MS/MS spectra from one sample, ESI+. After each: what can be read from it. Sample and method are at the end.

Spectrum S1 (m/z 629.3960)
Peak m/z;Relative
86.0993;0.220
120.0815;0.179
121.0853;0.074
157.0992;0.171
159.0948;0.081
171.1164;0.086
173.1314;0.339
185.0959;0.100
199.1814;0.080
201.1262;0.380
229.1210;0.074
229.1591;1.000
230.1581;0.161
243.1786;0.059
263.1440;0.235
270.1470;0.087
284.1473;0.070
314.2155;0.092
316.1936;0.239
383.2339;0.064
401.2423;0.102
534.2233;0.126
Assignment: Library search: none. No confident formula. Eluted at 3.9 min.

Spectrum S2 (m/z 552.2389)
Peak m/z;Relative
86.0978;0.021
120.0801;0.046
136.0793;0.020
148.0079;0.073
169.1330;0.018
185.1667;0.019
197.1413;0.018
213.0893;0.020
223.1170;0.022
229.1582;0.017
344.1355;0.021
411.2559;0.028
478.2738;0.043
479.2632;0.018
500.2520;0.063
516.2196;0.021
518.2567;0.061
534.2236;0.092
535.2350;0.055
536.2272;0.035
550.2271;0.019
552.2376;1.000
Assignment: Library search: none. No confident formula. Precursor loses 2 H2O to 516.2196. Fragments with one fitting formula: 86.0978 C5H12N+. Commonly read as 86.0978 (leucine or isoleucine immonium), though other structures fit. Eluted at 4.1 min.

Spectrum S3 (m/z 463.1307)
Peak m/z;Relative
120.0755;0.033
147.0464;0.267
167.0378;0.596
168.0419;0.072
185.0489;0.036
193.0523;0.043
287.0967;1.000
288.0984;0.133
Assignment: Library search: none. Tentative formulas, best first: C20H23N4O7S+ (score 0.23, explains 95%). Precursor loses C6H8O6 to 287.0967. Eluted at 4.3 min.

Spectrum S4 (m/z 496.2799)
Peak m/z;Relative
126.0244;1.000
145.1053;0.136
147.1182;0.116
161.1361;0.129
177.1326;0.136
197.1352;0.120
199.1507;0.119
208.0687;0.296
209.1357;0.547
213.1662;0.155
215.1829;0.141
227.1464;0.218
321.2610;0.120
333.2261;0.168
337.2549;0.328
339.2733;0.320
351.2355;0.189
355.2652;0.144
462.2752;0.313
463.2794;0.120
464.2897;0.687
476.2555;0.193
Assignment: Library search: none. No confident formula. Fragments with one fitting formula: 147.1182 C11H15+. Eluted at 4.4 min.

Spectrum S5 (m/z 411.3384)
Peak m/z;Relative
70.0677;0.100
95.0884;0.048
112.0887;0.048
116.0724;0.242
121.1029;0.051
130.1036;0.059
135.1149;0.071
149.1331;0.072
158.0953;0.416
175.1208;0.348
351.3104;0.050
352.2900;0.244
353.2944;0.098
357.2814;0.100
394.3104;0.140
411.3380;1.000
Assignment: A weak lead: FA 16:1 amide of arginine, C22H42N4O3, [M+H]+. Confidence 0.62. Eluted at 5.9 min.
Assigned peaks: 116.0724 C5H10NO2+ | 121.1029 C9H13+ | 149.1331 C11H17+ | 175.1208 C6H15N4O2+ | 357.2814 C22H35N3O+• | 394.3104 C22H40N3O3+ (NH3 lost) | 411.3380 C22H43N4O3+ precursor

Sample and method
Source: Mus musculus
MS platform: impact
Method: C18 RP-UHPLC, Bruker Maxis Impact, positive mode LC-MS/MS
Keywords: GNPS, Metabolomics, mus musculus
